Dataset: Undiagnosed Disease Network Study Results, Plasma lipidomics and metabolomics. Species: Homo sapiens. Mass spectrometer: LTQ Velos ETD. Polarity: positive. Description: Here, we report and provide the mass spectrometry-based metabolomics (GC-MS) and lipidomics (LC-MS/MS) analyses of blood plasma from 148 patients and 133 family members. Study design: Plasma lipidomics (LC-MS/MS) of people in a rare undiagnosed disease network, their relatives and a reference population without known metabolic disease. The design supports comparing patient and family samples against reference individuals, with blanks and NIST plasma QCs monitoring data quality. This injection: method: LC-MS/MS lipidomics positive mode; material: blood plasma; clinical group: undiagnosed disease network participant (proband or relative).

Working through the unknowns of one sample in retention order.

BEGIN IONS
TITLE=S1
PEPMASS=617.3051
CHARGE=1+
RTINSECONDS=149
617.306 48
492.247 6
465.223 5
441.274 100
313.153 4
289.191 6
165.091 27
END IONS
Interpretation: C32H45N2O10+; most likely C32H44N2O10 as [M+H]+. No structure assigned.
Candidates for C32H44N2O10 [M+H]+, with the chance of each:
- COc1ccc(CCN(CCCC(C#N)(c2ccc(OC)c(OC)c2)C(C)C)C2OC(C(=O)O)C(O)C(O)C2O)cc1OC (0.46)
- COc1ccc(CCN(C)CCCC(C#N)(c2ccc(OC3OC(C(=O)O)C(O)C(O)C3O)c(OC)c2)C(C)C)cc1OC (in silico) (0.05)
- none of these (0.49)

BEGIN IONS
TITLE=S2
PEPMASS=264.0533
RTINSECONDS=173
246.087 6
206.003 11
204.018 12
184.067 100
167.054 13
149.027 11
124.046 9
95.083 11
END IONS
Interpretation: Ion formula probably C9H14NO6S+. This scan alone may not settle the call. Much of the strong signal is not assigned to this ion.

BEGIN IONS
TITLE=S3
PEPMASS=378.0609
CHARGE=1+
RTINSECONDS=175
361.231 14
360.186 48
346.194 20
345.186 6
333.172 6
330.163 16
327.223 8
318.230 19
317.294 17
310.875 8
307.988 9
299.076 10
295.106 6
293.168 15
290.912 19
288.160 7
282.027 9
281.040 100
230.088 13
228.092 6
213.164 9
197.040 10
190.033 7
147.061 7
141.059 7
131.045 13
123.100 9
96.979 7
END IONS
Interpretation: The ion is C12H21KNO8S+. Another ion of the same compound would help confirm this. Much of the strong signal is not assigned to this ion.

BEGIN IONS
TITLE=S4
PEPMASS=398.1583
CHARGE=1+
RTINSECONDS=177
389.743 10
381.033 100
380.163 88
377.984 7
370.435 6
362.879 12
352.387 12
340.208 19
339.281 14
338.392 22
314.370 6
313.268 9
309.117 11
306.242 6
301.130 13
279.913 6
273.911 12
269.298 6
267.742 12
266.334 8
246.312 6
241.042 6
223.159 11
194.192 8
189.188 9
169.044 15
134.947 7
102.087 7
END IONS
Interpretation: Ion formula probably C14H28N3O8S+. Another ion of the same compound would help confirm this. Much of the strong signal is not assigned to this ion.

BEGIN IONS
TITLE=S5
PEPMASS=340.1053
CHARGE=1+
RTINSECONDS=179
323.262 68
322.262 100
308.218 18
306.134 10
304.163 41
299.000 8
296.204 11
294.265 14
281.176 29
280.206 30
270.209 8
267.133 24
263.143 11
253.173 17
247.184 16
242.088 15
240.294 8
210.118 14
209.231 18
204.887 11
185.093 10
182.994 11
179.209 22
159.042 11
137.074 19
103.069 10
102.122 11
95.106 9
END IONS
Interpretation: Ion formula probably C12H22NO8S+. Another ion of the same compound would help confirm this. Much of the strong signal is not assigned to this ion.

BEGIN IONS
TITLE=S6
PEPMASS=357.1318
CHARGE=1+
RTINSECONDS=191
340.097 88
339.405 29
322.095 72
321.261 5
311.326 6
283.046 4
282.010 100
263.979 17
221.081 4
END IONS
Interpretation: The ion is C12H25N2O8S+. This scan alone may not settle the call. Much of the strong signal is not assigned to this ion.

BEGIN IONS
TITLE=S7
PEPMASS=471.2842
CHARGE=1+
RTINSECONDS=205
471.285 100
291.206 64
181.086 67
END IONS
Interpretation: Assigned ions: 291.206 C17H27N2O2+, 181.086 C10H13O3+. Ion formula probably C27H39N2O5+. Class: Benzene and substituted derivatives.

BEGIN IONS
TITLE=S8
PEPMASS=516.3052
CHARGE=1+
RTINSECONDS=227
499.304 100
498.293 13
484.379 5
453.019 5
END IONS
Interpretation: Tentative formulas, best first: C28H42N3O6+ 0.21.

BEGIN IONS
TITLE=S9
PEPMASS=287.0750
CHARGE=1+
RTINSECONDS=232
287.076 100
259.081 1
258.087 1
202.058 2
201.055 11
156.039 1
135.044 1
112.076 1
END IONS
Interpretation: Tentative formulas, best first: C12H15O8+ 0.76. If right, neutral C12H14O8, [M+H]+. Losses from the precursor: CO to 259.081.

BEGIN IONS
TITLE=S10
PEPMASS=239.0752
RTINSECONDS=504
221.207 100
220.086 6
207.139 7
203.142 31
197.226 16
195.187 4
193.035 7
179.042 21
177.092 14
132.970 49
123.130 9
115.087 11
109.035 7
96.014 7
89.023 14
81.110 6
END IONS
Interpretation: Low-mass fragments fit 115.087 C5H11N2O+, 89.023 C3H5O3+.

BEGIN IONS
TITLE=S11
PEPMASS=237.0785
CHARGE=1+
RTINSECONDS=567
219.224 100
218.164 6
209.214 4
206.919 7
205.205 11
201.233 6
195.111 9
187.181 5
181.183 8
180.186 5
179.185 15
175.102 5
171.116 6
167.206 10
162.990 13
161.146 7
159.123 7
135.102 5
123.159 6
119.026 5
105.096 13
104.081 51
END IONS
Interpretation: Low-mass fragments fit 135.102 C6H15O3+.

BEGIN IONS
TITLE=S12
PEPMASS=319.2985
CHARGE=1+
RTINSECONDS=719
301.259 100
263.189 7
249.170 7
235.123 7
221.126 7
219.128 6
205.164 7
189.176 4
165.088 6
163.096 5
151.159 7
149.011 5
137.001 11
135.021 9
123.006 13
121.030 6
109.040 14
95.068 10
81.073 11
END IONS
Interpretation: The ion is C22H39O+. This scan alone may not settle the call. Much of the strong signal is not assigned to this ion.

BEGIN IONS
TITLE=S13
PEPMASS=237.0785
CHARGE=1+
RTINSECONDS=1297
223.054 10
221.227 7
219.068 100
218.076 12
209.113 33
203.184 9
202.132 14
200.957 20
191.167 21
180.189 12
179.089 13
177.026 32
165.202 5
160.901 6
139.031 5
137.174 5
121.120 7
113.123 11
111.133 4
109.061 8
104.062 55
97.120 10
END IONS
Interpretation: Ion formula probably C12H14ClN2O+. Much of the strong signal is not assigned to this ion.

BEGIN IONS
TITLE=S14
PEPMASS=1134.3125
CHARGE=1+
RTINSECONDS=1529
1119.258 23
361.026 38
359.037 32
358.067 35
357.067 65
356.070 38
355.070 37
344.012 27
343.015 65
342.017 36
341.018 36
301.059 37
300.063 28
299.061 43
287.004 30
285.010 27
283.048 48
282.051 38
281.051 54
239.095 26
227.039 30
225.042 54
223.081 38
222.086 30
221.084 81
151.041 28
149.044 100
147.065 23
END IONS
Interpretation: Low-mass fragments fit 149.044 C5H9O5+, 147.065 C6H11O4+.
